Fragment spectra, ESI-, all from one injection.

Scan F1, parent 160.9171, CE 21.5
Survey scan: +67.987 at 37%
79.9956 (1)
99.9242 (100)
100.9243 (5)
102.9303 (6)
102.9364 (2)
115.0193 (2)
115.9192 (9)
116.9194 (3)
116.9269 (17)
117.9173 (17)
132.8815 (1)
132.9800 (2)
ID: Reads as inorganic or metal-containing ion. RT = 0.1 min

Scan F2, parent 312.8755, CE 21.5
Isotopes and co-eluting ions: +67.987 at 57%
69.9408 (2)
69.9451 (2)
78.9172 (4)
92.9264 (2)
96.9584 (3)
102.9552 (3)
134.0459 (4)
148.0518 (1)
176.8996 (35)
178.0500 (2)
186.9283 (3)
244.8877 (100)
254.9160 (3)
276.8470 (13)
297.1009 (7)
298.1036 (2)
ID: Reads as inorganic or metal-containing ion. RT = 0.9 min

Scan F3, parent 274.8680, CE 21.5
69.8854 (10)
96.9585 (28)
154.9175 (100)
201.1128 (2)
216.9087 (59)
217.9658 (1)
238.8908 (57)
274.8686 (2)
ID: Reads as inorganic or metal-containing ion. RT = 0.9 min

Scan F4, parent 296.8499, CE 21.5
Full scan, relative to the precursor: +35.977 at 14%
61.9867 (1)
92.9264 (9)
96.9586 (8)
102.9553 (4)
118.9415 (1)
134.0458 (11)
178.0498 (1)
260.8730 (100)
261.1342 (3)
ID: Reads as inorganic or metal-containing ion. RT = 1.0 min

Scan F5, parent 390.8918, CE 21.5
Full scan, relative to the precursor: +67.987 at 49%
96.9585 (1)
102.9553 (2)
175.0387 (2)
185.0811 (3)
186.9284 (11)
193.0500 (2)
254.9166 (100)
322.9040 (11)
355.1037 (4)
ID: Reads as inorganic or metal-containing ion. RT = 1.0 min

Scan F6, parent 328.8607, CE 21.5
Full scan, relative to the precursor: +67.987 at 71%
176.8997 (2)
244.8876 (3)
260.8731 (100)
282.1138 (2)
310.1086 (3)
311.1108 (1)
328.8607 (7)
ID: Reads as inorganic or metal-containing ion. RT = 1.0 min

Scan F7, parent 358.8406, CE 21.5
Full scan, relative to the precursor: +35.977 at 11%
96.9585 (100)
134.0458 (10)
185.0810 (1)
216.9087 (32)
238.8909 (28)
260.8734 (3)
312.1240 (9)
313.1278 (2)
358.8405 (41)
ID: Reads as inorganic or metal-containing ion. RT = 1.0 min

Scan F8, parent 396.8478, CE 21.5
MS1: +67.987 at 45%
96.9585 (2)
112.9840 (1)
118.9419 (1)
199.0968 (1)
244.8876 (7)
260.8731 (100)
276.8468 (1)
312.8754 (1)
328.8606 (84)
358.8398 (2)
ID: Reads as inorganic or metal-containing ion. RT = 1.0 min

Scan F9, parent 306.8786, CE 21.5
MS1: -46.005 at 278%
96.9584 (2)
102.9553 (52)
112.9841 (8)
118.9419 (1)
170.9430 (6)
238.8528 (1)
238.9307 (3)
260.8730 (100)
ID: Reads as inorganic or metal-containing ion. RT = 1.0 min

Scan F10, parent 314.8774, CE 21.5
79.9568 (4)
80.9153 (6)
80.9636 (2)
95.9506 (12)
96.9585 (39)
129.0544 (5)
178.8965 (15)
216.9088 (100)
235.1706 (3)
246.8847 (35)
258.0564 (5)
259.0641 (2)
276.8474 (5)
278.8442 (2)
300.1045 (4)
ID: Reads as inorganic or metal-containing ion. RT = 1.0 min

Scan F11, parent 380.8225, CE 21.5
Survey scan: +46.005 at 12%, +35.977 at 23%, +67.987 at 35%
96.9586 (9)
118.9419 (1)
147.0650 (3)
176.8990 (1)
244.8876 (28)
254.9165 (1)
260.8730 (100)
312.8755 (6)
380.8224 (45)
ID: Reads as inorganic or metal-containing ion. RT = 1.0 min

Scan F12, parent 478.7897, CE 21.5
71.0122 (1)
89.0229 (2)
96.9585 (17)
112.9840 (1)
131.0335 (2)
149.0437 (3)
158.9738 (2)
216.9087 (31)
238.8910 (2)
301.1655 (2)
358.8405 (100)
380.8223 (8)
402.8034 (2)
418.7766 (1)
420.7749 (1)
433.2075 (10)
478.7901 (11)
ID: Reads as inorganic or metal-containing ion. RT = 1.0 min

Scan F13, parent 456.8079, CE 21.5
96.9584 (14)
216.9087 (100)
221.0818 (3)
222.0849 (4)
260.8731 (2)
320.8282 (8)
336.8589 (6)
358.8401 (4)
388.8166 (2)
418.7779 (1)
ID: Reads as inorganic or metal-containing ion. RT = 1.0 min

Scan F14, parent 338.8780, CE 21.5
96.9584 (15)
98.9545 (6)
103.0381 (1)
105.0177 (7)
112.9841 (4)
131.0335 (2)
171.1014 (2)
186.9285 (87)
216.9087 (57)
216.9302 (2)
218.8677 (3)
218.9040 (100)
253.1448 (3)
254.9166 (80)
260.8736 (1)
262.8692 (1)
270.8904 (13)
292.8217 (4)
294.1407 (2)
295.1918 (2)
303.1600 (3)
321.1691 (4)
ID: Reads as inorganic or metal-containing ion. The spectrum may be mixed. RT = 1.0 min

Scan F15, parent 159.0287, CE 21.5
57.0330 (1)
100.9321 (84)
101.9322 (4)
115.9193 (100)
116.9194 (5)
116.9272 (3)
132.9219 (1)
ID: Reads as inorganic or metal-containing ion. The spectrum may be mixed. RT = 1.0 min

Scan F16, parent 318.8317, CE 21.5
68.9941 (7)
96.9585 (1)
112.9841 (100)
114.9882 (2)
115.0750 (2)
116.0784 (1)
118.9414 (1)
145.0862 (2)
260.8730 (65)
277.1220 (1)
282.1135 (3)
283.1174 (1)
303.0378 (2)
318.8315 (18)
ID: Reads as inorganic or metal-containing ion. The spectrum may be mixed. RT = 1.0 min

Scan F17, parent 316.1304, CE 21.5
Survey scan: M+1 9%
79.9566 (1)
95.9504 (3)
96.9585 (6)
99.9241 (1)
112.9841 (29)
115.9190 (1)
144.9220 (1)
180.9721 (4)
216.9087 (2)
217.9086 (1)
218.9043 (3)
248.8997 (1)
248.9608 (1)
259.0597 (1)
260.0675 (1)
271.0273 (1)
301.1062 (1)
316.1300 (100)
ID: Best ion formula, uncertain: C15H23O5S-. The selected precursor is its M+1 isotope peak. RT = 1.0 min

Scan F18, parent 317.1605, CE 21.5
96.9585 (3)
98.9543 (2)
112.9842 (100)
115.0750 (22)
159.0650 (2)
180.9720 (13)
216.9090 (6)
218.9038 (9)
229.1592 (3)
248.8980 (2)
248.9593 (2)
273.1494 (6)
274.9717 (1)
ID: Best ion formula, uncertain: C15H25O7-. Another ion of the same compound would help confirm this. Some main peaks are unassigned, so the spectrum may be mixed. The spectrum may be mixed. RT = 1.0 min

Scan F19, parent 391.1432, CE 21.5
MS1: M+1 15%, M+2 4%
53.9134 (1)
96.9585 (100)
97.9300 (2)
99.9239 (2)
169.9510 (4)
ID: Best ion formula, uncertain: C17H27O8S-. Another ion of the same compound would help confirm this. Some main peaks are unassigned, so the spectrum may be mixed. RT = 1.2 min

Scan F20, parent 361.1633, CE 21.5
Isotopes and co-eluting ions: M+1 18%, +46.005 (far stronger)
69.9311 (44)
71.0122 (4) "CH4NaO2-"
85.9216 (4)
135.9913 (3)
139.0252 (7) "C3H7O6-"
185.0522 (4)
221.1540 (24) "C14H21O2-"
236.1046 (52) "C13H16O4-•"
293.1757 (100) "C17H25O4- loss of CHNaO2"
315.1268 (50)
361.1584 (39)
ID: C18H26NaO6-; most likely C17H26O4 as [M-H+HCOONa]-. No structure assigned. Another ion of the same compound would help confirm this. RT = 1.2 min

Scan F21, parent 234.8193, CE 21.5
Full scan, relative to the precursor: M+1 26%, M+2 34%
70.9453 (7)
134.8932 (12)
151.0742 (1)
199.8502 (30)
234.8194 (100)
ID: Reads as inorganic or metal-containing ion. RT = 1.2 min

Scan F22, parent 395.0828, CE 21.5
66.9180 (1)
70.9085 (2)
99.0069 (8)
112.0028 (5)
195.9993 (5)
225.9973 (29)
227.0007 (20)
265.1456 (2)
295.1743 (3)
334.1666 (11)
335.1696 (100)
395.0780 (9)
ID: The ion is C18H12N5O6-. The selected precursor is its M+1 isotope peak. The spectrum may be mixed. RT = 1.4 min

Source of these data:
Source: Solanum lycopersicum
MS platform: Thermo Q Exactive Plus Orbitrap
Study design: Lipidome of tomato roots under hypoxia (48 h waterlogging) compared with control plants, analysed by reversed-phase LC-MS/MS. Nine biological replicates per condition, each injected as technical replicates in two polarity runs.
Run details: strain: Moneymaker; method: C30 reversed phase, negative mode; treatment: hypoxia (48 h waterlogging); material: roots; extract: isopropanol/chloroform/methanol lipid extraction
Title: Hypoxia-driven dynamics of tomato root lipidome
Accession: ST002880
